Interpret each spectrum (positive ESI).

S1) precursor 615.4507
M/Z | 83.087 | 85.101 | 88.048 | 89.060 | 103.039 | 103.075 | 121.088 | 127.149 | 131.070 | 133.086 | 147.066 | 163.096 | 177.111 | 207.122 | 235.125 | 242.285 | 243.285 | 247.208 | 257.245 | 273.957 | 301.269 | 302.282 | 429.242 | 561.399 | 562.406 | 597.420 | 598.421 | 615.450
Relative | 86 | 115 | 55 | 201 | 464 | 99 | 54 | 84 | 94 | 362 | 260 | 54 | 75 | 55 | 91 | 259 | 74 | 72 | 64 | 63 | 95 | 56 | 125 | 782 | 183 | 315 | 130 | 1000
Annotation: Small ions: 131.070 C6H11O3+, 103.075 C5H11O2+, 103.039 C4H7O3+, 89.060 C4H9O2+, 85.101 C6H13+. Elutes at 6.6 min.

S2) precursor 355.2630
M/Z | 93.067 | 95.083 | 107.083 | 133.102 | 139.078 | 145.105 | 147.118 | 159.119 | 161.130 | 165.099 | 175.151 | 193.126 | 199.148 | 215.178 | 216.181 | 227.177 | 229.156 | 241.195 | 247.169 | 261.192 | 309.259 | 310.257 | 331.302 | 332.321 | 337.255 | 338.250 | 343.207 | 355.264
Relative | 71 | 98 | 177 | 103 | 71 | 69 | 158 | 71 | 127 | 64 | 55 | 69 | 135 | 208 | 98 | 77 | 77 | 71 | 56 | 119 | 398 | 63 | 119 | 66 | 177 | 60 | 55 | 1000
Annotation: The ion is C24H35O2+. Elutes at 6.7 min.

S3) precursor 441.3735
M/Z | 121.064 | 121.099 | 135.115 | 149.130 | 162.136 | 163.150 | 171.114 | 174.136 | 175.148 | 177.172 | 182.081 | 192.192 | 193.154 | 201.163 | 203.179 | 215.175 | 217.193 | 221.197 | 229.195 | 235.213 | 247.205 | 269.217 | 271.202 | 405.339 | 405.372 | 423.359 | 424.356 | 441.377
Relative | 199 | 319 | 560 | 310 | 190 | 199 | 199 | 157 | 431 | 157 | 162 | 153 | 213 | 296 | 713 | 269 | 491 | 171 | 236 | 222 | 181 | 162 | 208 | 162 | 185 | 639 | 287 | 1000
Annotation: Unassigned. Elutes at 6.7 min.

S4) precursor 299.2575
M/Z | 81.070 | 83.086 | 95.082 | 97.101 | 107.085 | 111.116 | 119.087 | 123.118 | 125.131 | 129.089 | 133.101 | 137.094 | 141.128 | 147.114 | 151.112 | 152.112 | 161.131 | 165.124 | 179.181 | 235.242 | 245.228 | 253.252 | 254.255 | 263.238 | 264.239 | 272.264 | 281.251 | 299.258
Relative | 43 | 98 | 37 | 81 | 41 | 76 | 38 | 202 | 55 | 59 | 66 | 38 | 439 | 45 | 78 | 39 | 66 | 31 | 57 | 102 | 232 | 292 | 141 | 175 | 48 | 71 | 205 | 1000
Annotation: The ion is C18H35O3+. This scan alone may not settle the call. Elutes at 6.7 min.

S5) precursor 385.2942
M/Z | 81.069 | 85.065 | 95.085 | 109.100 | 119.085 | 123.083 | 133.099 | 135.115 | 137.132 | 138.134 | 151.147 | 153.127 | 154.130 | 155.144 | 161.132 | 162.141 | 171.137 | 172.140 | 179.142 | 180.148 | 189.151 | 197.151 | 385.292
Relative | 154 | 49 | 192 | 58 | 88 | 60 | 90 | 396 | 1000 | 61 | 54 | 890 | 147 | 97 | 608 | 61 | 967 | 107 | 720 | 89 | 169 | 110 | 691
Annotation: Ion formula probably C22H41O5+. Confidence 0.72. Elutes at 6.7 min.
Peaks: 385.292: C22H41O5+ precursor; 179.142: C12H19O+; 171.137: C10H19O2+; 161.132: C12H17+; 153.127: C10H17O+; 151.147: C11H19+; 137.132: C10H17+; 119.085: C9H11+; 109.100: C8H13+; 95.085: C7H11+; 85.065: C5H9O+; 81.069: C6H9+

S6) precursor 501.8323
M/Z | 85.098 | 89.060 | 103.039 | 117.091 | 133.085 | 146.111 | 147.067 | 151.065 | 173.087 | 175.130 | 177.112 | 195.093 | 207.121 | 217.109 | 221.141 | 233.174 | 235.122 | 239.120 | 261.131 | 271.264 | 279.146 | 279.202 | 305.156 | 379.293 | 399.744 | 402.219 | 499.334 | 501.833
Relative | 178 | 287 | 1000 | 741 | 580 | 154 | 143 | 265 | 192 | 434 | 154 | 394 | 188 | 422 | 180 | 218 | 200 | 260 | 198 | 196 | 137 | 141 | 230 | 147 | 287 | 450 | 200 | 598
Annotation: Small ions: 117.091 C6H13O2+, 103.039 C4H7O3+, 89.060 C4H9O2+. Elutes at 6.8 min.

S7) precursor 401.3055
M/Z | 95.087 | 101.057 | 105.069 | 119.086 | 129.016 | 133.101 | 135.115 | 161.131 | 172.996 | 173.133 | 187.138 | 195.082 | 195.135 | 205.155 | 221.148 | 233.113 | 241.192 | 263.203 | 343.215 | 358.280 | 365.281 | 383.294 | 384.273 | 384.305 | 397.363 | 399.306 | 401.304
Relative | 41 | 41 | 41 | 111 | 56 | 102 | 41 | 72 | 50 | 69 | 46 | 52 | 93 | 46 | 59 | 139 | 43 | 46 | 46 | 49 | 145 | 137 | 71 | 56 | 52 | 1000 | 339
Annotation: Ion formula probably C26H41O3+. Much of the strong signal is not assigned to this ion. Elutes at 6.8 min.

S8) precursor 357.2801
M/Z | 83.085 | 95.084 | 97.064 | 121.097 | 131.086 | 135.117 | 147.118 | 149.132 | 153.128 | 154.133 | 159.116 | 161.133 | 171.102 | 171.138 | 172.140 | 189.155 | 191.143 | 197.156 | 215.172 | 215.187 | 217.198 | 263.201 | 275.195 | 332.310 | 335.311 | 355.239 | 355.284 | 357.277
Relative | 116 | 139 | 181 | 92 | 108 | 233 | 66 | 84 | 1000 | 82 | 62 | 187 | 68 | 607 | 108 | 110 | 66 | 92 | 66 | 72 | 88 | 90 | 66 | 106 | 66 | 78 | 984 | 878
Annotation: The ion is C24H37O2+. This scan alone may not settle the call. Confidence 0.90. Elutes at 6.8 min.
Peaks: 357.277: C24H37O2+ precursor; 263.201: C17H27O2+ loss of C7H10; 191.143: C13H19O+; 171.138: C10H19O2+; 159.116: C12H15+; 153.128: C10H17O+; 149.132: C11H17+; 135.117: C10H15+; 131.086: C10H11+; 97.064: C6H9O+; 83.085: C6H11+

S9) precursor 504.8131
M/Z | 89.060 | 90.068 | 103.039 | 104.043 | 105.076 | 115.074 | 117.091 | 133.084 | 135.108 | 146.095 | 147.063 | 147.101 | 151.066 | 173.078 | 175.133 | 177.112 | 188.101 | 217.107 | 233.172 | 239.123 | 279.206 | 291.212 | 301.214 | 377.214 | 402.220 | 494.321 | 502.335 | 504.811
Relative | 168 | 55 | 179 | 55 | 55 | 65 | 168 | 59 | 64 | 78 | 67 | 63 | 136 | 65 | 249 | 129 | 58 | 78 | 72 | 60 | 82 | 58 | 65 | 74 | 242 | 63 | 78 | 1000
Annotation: Small ions: 146.095 C10H12N+, 103.039 C4H7O3+, 89.060 C4H9O2+. Elutes at 6.8 min.

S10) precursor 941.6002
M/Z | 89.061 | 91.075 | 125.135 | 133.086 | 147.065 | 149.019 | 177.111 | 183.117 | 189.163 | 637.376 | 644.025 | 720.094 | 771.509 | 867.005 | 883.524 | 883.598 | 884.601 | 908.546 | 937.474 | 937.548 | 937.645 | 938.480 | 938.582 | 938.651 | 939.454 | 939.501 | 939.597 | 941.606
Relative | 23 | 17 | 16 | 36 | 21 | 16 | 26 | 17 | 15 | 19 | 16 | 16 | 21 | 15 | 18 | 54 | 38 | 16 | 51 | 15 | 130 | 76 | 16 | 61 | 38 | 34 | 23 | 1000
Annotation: Small ions: 91.075 C4H11O2+. Elutes at 6.8 min.

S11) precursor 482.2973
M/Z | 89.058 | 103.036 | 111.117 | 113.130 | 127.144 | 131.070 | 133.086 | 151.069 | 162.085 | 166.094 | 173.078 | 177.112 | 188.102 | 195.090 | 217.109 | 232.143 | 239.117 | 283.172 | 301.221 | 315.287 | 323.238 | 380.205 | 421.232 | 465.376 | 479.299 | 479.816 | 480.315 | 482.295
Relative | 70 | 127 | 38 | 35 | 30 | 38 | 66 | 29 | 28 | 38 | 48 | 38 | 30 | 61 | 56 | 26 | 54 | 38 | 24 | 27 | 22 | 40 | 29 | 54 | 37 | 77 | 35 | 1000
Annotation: Ion formula probably C22H44NO10+. The call may need more than this one scan. Elutes at 6.8 min.

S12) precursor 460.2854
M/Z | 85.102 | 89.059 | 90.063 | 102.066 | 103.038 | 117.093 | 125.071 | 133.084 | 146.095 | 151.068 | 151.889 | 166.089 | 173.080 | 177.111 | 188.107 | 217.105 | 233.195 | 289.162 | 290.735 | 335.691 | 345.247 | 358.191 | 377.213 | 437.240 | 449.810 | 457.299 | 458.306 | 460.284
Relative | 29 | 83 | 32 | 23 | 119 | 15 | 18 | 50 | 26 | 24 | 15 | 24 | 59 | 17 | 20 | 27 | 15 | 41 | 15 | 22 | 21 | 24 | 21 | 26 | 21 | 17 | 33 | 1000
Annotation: Small ions: 146.095 C10H12N+, 103.038 C4H7O3+, 89.059 C4H9O2+. Elutes at 6.9 min.

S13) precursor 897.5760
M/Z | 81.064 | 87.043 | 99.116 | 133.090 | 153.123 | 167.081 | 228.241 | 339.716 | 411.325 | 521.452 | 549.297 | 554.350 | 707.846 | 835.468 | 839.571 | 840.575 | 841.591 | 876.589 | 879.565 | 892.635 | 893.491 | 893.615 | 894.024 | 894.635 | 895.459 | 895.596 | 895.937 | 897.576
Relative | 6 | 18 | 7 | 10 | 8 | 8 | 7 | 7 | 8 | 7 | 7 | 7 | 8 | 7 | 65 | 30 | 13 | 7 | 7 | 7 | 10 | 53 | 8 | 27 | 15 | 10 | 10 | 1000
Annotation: Losses from the precursor: H2O to 879.565. Small ions: 99.116 C7H15+, 87.043 C4H7O2+. Elutes at 6.9 min.

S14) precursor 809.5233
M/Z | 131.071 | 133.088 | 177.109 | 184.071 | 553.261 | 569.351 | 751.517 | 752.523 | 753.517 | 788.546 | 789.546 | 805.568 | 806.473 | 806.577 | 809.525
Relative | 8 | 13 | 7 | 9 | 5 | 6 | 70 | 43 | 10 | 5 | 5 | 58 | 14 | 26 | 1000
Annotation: [M+Na]+ of C39H78O15; a weak lead is CCCCCCCCCCCCCOCCOCCOCCOCCOCCOCCOCCOCCOCCOCCOCCOCCOCC(=O)O or something close to it. Elutes at 6.9 min.

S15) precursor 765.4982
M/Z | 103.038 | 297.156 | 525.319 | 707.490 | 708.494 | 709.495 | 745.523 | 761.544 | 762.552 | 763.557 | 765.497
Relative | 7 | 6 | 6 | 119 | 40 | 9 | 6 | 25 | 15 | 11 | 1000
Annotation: C37H74NaO14+; most likely C37H74O14 as [M+Na]+. No structure assigned. Likely class: Carboxylic acids and derivatives. Another ion of the same compound would help confirm this. Confidence 0.90. Elutes at 6.9 min.
Peaks: 765.497: C37H74NaO14+ precursor; 103.038: C4H7O3+

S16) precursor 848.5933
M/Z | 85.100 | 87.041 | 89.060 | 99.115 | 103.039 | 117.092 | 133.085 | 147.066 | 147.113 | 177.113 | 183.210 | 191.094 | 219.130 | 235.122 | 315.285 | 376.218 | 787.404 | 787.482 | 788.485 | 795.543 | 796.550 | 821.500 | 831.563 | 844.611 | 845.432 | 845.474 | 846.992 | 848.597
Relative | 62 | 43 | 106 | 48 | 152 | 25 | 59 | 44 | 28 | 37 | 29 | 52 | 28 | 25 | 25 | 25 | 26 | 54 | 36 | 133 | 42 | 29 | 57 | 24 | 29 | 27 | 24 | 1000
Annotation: Losses from the precursor: NH3 to 831.563. Small ions: 103.039 C4H7O3+, 89.060 C4H9O2+. Elutes at 6.9 min.

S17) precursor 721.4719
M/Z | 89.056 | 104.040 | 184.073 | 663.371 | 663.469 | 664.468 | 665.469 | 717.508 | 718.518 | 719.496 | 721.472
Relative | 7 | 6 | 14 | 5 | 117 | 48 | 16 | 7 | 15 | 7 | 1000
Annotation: [M+Na]+ of C35H70O13; probably CCCCCCCCCCCCCOCCOCCOCCOCCOCCOCCOCCOCCOCCOCCOCC(=O)O or a near isomer. Confidence 0.71. Elutes at 6.9 min.
Candidates for C35H70O13 [M+Na]+, with the chance of each: 0.71 CCCCCCCCCCCCCOCCOCCOCCOCCOCCOCCOCCOCCOCCOCCOCC(=O)O; 0.29 not listed
Peaks: 721.472: C35H70NaO13+ precursor; 663.469: C35H67O11+ loss of H3NaO2; 184.073: C9H12O4+•

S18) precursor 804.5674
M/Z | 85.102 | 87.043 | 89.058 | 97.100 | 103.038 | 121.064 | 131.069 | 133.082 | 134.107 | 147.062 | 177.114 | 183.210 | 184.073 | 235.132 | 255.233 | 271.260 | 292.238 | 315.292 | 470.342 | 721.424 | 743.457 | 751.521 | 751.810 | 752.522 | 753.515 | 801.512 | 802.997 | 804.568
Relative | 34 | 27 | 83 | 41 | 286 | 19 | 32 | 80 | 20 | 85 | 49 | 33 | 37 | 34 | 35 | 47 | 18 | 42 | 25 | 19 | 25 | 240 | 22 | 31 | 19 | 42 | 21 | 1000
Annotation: [M+NH4]+ of C39H78O15; a weak lead is CCCCCCCCCCCCCOCCOCCOCCOCCOCCOCCOCCOCCOCCOCCOCCOCCOCC(=O)O or something close to it. Confidence 0.69. Elutes at 6.9 min.
Candidates for C39H78O15 [M+NH4]+, with the chance of each: 0.69 CCCCCCCCCCCCCOCCOCCOCCOCCOCCOCCOCCOCCOCCOCCOCCOCCOCC(=O)O; 0.31 not listed
Peaks: 804.568: C39H82NO15+ precursor; 751.521: C39H75O13+ loss of 2 H2O + NH3; 315.292: C22H37N+•; 235.132: C14H19O3+; 184.073: C9H12O4+•; 183.210: C13H27+; 131.069: C6H11O3+; 121.064: C8H9O+; 103.038: C4H7O3+; 97.100: C7H13+; 87.043: C4H7O2+

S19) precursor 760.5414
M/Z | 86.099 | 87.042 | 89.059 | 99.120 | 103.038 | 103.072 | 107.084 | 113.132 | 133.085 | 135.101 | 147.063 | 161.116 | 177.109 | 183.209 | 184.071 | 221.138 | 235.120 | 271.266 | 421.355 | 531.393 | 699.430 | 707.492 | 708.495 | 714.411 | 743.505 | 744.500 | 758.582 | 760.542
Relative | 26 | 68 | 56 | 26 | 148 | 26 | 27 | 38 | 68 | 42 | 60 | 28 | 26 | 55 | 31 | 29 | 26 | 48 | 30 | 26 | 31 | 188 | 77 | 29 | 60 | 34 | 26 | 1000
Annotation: The ion is C37H78NO14+. This scan alone may not settle the call. Elutes at 6.9 min.

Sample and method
Species: Homo sapiens
Mass spectrometer: maXis impact HD
Method: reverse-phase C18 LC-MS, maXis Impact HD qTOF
Material: stool (fecal swab)
Extract: 90% ethanol-water
Title: American Gut Phase 1 - Metabolomics
Keywords: human, stool, fecal, metabolome
MassIVE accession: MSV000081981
